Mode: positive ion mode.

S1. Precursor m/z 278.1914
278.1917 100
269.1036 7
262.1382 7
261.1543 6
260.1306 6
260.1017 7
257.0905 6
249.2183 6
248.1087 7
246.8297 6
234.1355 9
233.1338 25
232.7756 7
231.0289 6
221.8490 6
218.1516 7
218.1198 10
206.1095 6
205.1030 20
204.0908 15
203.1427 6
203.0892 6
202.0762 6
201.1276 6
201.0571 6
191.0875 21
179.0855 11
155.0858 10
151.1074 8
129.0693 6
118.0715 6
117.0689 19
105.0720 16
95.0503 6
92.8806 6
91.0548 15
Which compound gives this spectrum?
Candidate ion formulas, none certain: C17H28NS+ (score 0.34, explains 40%). Neutral losses: C2H7N to 233.1338. Small ions: 155.0858 C12H11+, 129.0693 C10H9+, 91.0548 C7H7+. Often a marker: 91.0548 (benzyl or tropylium); isomers are possible. Retention 257 s.

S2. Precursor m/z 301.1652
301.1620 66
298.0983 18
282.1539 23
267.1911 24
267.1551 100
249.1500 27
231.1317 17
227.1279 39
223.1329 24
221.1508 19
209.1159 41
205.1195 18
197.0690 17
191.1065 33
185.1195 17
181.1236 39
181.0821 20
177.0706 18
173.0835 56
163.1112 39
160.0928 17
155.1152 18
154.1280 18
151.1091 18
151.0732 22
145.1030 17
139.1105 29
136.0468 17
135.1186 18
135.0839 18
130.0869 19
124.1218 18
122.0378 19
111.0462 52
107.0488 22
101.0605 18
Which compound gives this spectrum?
Small ions: 130.0869 C6H12NO2+, 101.0605 C5H9O2+. Retention 206 s.

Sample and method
Species: Homo sapiens
Mass spectrometer: maXis
Study design: Forensic study of skin chemistry from swabs of volunteers' hands (fingers and palm) and of their personal objects such as phones, keys and wallets. Samples come from many healthy volunteers, analysed by LC-MS/MS.
Extract: ethanol-water (1:1)
Method: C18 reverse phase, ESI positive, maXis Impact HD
Material: swab of phone back
Project: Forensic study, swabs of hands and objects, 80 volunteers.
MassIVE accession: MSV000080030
